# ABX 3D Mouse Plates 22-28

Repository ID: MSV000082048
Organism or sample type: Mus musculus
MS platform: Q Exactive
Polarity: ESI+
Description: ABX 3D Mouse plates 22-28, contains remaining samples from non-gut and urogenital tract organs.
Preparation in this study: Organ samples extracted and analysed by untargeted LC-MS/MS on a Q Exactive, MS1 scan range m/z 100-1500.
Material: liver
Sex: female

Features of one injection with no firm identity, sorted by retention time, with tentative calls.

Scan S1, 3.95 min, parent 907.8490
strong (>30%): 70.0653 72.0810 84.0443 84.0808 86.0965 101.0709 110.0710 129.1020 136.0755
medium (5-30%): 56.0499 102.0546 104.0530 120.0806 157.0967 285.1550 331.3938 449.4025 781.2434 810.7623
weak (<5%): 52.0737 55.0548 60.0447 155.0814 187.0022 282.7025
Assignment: By mass alone: 157.0967 C7H13N2O2+, 136.0755 C8H10NO+, 129.1020 C6H13N2O+, 120.0806 C8H10N+, 110.0710 C5H8N3+, 102.0546 C4H8NO2+, 101.0709 C4H9N2O+, 86.0965 C5H12N+, 84.0808 C5H10N+, 84.0443 C4H6NO+, 72.0810 C4H10N+, 70.0653 C4H8N+, 56.0499 C3H6N+. Possible markers: 136.0755 (tyrosine immonium), 120.0806 (phenylalanine immonium), 110.0710 (histidine immonium). No confident formula. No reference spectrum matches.

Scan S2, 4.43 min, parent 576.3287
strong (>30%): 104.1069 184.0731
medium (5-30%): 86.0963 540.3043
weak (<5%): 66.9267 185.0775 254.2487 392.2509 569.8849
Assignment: Ion C28H51NO9P+, likely [M+H]+ of C28H50NO9P; structure open. Likely class: Glycerophospholipids.
Peak formulas, by exact mass: 86.0963: C5H12N+; 104.1069: C5H14NO+; 184.0731: C5H15NO4P+

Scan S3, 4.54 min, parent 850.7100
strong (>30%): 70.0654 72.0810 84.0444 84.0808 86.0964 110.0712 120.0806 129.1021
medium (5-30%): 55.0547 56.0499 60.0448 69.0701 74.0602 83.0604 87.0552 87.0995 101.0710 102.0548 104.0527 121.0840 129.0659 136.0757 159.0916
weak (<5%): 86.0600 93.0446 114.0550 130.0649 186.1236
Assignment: By mass alone: 159.0916 C10H11N2+, 136.0757 C8H10NO+, 129.1021 C6H13N2O+, 129.0659 C5H9N2O2+, 120.0806 C8H10N+, 110.0712 C5H8N3+, 102.0548 C4H8NO2+, 101.0710 C4H9N2O+, 87.0552 C3H7N2O+, 86.0964 C5H12N+, 84.0808 C5H10N+, 84.0444 C4H6NO+, 83.0604 C4H7N2+, 74.0602 C3H8NO+, 72.0810 C4H10N+, 70.0654 C4H8N+, 69.0701 C5H9+, 60.0448 C2H6NO+, 56.0499 C3H6N+, 55.0547 C4H7+. Possible markers: 120.0806 (phenylalanine immonium), 110.0712 (histidine immonium), 86.0964 (leucine or isoleucine immonium). No confident formula. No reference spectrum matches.

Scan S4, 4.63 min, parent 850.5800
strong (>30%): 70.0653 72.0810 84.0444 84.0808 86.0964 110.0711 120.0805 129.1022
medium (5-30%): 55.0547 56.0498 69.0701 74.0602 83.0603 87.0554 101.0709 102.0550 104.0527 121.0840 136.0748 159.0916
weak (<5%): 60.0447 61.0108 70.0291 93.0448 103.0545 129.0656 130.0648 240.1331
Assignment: By mass alone: 159.0916 C10H11N2+, 129.1022 C6H13N2O+, 120.0805 C8H10N+, 110.0711 C5H8N3+, 102.0550 C4H8NO2+, 101.0709 C4H9N2O+, 87.0554 C3H7N2O+, 86.0964 C5H12N+, 84.0808 C5H10N+, 84.0444 C4H6NO+, 83.0603 C4H7N2+, 74.0602 C3H8NO+, 72.0810 C4H10N+, 70.0653 C4H8N+, 69.0701 C5H9+, 56.0498 C3H6N+, 55.0547 C4H7+. Possible markers: 120.0805 (phenylalanine immonium), 110.0711 (histidine immonium), 86.0964 (leucine or isoleucine immonium). No confident formula. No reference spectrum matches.

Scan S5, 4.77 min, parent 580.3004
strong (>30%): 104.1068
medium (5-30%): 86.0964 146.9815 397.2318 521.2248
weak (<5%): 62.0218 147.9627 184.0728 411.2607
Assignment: Ion C28H48NNaO8P+, likely [M+Na]+ of C28H48NO8P; structure open.
Peak formulas, by exact mass: 86.0964: C5H12N+; 104.1068: C5H14NO+; 146.9815: C2H5NaO4P+; 521.2248: C25H39NaO8P+ (C3H9N lost)

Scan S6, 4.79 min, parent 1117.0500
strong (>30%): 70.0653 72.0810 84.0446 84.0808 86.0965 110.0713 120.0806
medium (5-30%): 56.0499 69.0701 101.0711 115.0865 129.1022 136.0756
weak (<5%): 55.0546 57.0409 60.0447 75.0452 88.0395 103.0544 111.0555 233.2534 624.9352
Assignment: By mass alone: 136.0756 C8H10NO+, 129.1022 C6H13N2O+, 120.0806 C8H10N+, 115.0865 C5H11N2O+, 110.0713 C5H8N3+, 101.0711 C4H9N2O+, 86.0965 C5H12N+, 84.0808 C5H10N+, 84.0446 C4H6NO+, 72.0810 C4H10N+, 70.0653 C4H8N+, 69.0701 C5H9+, 56.0499 C3H6N+. Possible markers: 136.0756 (tyrosine immonium), 120.0806 (phenylalanine immonium), 110.0713 (histidine immonium). No confident formula. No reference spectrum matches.

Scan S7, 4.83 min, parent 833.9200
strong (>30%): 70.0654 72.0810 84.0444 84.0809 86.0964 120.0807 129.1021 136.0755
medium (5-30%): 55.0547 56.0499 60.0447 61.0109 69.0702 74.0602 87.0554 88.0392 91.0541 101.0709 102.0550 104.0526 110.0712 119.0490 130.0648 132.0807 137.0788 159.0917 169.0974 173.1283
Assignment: By mass alone: 173.1283 C8H17N2O2+, 169.0974 C8H13N2O2+, 159.0917 C10H11N2+, 136.0755 C8H10NO+, 132.0807 C9H10N+, 130.0648 C9H8N+, 129.1021 C6H13N2O+, 120.0807 C8H10N+, 110.0712 C5H8N3+, 102.0550 C4H8NO2+, 101.0709 C4H9N2O+, 91.0541 C7H7+, 88.0392 C3H6NO2+, 87.0554 C3H7N2O+, 86.0964 C5H12N+, 84.0809 C5H10N+, 84.0444 C4H6NO+, 74.0602 C3H8NO+, 72.0810 C4H10N+, 70.0654 C4H8N+, 69.0702 C5H9+, 60.0447 C2H6NO+, 56.0499 C3H6N+, 55.0547 C4H7+. Possible markers: 159.0917 (tryptophan immonium), 136.0755 (tyrosine immonium), 120.0807 (phenylalanine immonium). No confident formula. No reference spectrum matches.

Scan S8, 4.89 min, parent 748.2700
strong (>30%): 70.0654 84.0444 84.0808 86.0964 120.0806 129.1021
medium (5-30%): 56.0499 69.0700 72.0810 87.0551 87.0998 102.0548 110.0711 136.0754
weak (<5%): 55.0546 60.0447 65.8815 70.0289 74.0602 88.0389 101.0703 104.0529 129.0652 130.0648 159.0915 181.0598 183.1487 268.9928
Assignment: By mass alone: 136.0754 C8H10NO+, 129.1021 C6H13N2O+, 120.0806 C8H10N+, 110.0711 C5H8N3+, 102.0548 C4H8NO2+, 87.0551 C3H7N2O+, 86.0964 C5H12N+, 84.0808 C5H10N+, 84.0444 C4H6NO+, 72.0810 C4H10N+, 70.0654 C4H8N+, 69.0700 C5H9+, 56.0499 C3H6N+. Possible markers: 120.0806 (phenylalanine immonium), 110.0711 (histidine immonium), 86.0964 (leucine or isoleucine immonium). Formula candidates: C38H42N3O13+, score 0.15. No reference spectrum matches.

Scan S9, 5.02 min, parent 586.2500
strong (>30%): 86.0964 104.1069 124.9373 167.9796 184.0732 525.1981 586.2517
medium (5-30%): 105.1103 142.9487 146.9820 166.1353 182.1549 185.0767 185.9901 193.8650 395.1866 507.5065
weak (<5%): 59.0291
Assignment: By mass alone: 104.1069 C5H14NO+, 86.0964 C5H12N+. Possible markers: 104.1069 (choline). No confident formula. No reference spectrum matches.

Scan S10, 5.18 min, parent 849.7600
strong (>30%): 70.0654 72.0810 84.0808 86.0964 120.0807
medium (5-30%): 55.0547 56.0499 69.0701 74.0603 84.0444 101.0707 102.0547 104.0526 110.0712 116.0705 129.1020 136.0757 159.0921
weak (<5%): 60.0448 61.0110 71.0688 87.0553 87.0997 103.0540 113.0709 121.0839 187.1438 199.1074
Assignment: By mass alone: 159.0921 C10H11N2+, 136.0757 C8H10NO+, 129.1020 C6H13N2O+, 120.0807 C8H10N+, 116.0705 C5H10NO2+, 110.0712 C5H8N3+, 102.0547 C4H8NO2+, 101.0707 C4H9N2O+, 86.0964 C5H12N+, 84.0808 C5H10N+, 84.0444 C4H6NO+, 74.0603 C3H8NO+, 72.0810 C4H10N+, 70.0654 C4H8N+, 69.0701 C5H9+, 56.0499 C3H6N+, 55.0547 C4H7+. Possible markers: 120.0807 (phenylalanine immonium), 110.0712 (histidine immonium), 86.0964 (leucine or isoleucine immonium). No confident formula. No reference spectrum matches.

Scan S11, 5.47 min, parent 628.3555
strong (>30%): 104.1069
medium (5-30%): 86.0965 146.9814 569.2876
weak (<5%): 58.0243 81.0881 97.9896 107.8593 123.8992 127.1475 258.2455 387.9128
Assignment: Tentatively the lipid PC 22:2;O (C30H56NO9P, [M+Na]+).
Peak formulas, by exact mass: 86.0965: C5H12N+; 104.1069: C5H14NO+; 146.9814: C2H5NaO4P+

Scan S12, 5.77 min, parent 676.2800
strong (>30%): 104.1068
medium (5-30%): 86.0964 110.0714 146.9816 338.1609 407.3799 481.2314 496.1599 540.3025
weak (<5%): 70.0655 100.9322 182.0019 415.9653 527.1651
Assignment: By mass alone: 110.0714 C5H8N3+, 104.1068 C5H14NO+, 86.0964 C5H12N+. Possible markers: 104.1068 (choline), 86.0964 (leucine or isoleucine immonium). No confident formula. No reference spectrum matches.

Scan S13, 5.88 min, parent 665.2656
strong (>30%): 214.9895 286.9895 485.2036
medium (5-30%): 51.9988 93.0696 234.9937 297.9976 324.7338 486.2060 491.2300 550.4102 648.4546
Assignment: Precursor loses C6H12O6 to 485.2036. By mass alone: 93.0696 C7H9+. No confident formula. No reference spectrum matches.

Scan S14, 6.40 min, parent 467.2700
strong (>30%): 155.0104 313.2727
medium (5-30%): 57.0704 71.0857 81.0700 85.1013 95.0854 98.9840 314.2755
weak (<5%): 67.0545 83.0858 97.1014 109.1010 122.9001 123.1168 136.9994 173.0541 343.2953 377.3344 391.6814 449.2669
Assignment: By mass alone: 95.0854 C7H11+, 85.1013 C6H13+, 81.0700 C6H9+, 71.0857 C5H11+, 57.0704 C4H9+. No confident formula. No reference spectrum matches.

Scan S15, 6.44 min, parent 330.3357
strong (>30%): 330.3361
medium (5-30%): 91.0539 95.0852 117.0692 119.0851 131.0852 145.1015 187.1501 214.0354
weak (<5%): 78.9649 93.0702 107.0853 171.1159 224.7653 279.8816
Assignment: Ion formula probably C20H44NO2+. This scan alone may not settle the call.

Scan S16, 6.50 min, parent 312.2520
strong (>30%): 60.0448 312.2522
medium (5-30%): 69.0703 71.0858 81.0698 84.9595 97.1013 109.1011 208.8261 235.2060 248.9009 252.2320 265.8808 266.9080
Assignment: Ion formula probably C18H34NO3+.
Peak formulas, by exact mass: 60.0448: C2H6NO+; 69.0703: C5H9+; 71.0858: C5H11+; 81.0698: C6H9+; 97.1013: C7H13+; 109.1011: C8H13+; 235.2060: C16H27O+ (C2H7NO2 lost); 252.2320: C16H30NO+ (C2H4O2 lost); 312.2522: C18H34NO3+ (precursor)

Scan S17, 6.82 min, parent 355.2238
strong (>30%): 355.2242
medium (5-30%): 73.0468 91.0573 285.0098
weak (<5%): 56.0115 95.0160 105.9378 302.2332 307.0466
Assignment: Ion formula C21H32NaO3+; adduct and structure open. This ion alone may not settle the call.

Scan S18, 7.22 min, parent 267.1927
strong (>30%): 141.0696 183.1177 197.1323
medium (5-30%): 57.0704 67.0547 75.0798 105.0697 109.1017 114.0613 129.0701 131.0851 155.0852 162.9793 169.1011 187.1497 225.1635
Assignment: By mass alone: 75.0798 C4H11O+, 67.0547 C5H7+, 57.0704 C4H9+. No confident formula. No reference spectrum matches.
